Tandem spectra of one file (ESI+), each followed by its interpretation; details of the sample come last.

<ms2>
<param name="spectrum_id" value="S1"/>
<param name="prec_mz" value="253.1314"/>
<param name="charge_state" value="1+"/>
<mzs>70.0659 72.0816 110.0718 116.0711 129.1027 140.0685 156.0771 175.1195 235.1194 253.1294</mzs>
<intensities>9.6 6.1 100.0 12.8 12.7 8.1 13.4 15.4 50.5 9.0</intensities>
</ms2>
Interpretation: [M+H]+ of C11H16N4O3; a weak lead is Histidylproline, NC(Cc1c[nH]cn1)C(=O)N1CCCC1C(=O)O or something close to it. Likely class: Carboxylic acids and derivatives. It comes off at 0.7 min.
Peak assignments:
  253.1294 = precursor
  235.1194 = C11H15N4O2+ (H2O lost)
  156.0771 = C6H10N3O2+ (C5H7NO lost)
  129.1027 = C6H13N2O+
  116.0711 = C5H10NO2+
  110.0718 = C5H8N3+
  72.0816 = C4H10N+
  70.0659 = C4H8N+
Structure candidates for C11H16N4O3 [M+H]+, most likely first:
  Histidylproline, NC(Cc1c[nH]cn1)C(=O)N1CCCC1C(=O)O (53%)
  Pro-His, O=C(O)C(Cc1cnc[nH]1)NC(=O)C1CCCN1 (3%)
  not listed (44%)

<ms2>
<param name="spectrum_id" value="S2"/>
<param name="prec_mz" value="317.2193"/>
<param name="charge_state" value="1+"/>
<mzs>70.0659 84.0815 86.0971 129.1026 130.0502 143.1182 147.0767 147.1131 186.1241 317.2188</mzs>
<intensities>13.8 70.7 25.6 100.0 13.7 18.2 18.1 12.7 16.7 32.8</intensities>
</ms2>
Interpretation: [M+H]+ of C14H28N4O4; a weak lead is glycylisoleucyllysine, CCC(C)C(NC(=O)CN)C(=O)NC(CCCCN)C(=O)O or something close to it. Likely class: Polypeptides. It comes off at 0.7 min.
Peak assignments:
  317.2188 = precursor
  186.1241 = C8H16N3O2+
  147.1131 = C6H15N2O2+
  147.0767 = C5H11N2O3+
  143.1182 = C7H15N2O+
  130.0502 = C5H8NO3+
  129.1026 = C6H13N2O+
  86.0971 = C5H12N+
  84.0815 = C5H10N+
  70.0659 = C4H8N+
Structure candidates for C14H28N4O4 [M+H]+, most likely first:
  glycylisoleucyllysine, CCC(C)C(NC(=O)CN)C(=O)NC(CCCCN)C(=O)O (9%)
  glycylleucyllysine, CC(C)CC(NC(=O)CN)C(=O)NC(CCCCN)C(=O)O (4%)
  not listed (87%)

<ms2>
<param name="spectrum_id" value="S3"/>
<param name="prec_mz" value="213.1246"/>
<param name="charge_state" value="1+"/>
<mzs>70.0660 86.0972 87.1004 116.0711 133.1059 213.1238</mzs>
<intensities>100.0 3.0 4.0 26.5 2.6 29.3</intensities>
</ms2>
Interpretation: [M+H]+ of C10H16N2O3; probably Pro-Pro, O=C(O)C1CCCN1C(=O)C1CCCN1 or a near isomer. Likely class: Carboxylic acids and derivatives. It comes off at 0.8 min.
Peak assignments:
  213.1238 = precursor
  116.0711 = C5H10NO2+ (C5H7NO lost)
  70.0660 = C4H8N+
Structure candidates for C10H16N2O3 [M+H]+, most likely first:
  Pro-Pro, O=C(O)C1CCCN1C(=O)C1CCCN1 (77%)
  not listed (23%)

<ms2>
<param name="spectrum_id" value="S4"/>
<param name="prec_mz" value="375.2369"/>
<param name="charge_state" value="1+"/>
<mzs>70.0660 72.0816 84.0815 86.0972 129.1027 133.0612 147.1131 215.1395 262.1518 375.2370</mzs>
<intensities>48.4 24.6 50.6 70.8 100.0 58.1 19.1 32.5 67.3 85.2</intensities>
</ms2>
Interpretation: C15H31N6O5+; most likely C15H30N6O5 as [M+H]+. No structure assigned. Likely class: Polypeptides. It comes off at 0.9 min.
Peak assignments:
  375.2370 = precursor
  262.1518 = C9H20N5O4+
  215.1395 = C10H19N2O3+
  147.1131 = C6H15N2O2+
  133.0612 = C4H9N2O3+
  129.1027 = C6H13N2O+
  86.0972 = C5H12N+
  84.0815 = C5H10N+
  72.0816 = C4H10N+
  70.0660 = C4H8N+

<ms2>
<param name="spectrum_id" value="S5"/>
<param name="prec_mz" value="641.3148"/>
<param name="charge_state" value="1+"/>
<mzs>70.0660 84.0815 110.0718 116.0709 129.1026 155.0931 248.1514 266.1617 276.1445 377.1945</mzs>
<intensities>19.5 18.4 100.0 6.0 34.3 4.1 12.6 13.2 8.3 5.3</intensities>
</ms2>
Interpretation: Small ions: 129.1026 C6H13N2O+, 116.0709 C5H10NO2+, 110.0718 C5H8N3+, 84.0815 C5H10N+, 70.0660 C4H8N+. Possible markers: 110.0718 (histidine immonium), 84.0815 (lysine or pipecolate immonium), 70.0660 (proline immonium). It comes off at 0.9 min.

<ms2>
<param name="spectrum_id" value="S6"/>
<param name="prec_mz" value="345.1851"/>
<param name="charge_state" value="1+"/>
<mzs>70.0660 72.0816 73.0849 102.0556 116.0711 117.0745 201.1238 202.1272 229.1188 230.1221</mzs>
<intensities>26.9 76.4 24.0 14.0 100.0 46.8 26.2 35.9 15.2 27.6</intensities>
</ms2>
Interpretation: C15H26N3O6+; most likely C15H25N3O6 as [M+H]+. No structure assigned. The selected precursor is its M+1 isotope peak. It comes off at 1.1 min.

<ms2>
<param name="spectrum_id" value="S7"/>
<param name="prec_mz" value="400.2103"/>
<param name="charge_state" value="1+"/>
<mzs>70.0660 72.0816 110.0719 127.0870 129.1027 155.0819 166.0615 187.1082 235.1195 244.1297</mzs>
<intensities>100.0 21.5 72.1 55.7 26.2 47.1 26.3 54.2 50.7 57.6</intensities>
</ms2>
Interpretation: Small ions: 155.0819 C7H11N2O2+, 129.1027 C6H13N2O+, 127.0870 C6H11N2O+, 110.0719 C5H8N3+, 72.0816 C4H10N+, 70.0660 C4H8N+. Possible markers: 110.0719 (histidine immonium), 70.0660 (proline immonium). It comes off at 1.2 min.

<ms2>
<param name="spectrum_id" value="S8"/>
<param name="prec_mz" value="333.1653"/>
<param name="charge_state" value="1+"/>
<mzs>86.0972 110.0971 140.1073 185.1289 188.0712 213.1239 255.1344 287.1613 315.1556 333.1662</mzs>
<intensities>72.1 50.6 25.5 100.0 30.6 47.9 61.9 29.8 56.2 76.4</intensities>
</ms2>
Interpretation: Mass differences fit H2O to 315.1556. Formula candidates: C14H25N2O7+ (score 0.83, explains 100%). If right, neutral C14H24N2O7, [M+H]+. If C14H25N2O7+: main product ions: 315.1556 C14H23N2O6+, 287.1613 C13H23N2O5+, 255.1344 C12H19N2O4+, 213.1239 C10H17N2O3+, 188.0712 C11H10NO2+, 185.1289 C9H17N2O2+, 140.1073 C8H14NO+, 110.0971 C7H12N+, 86.0972 C5H12N+. It comes off at 2.2 min.

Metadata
Species: Bacteroides vulgatus
Mass spectrometer: Q Exactive
Study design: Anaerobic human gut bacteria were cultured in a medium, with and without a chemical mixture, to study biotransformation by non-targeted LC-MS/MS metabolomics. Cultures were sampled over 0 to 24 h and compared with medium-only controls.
Sample metadata: time: 18 h; treatment: no chemical mixture (control); method: C18 reverse phase, positive ESI, Q Exactive; strain: ATCC 8482; extract: methanol-water 1:1
Study: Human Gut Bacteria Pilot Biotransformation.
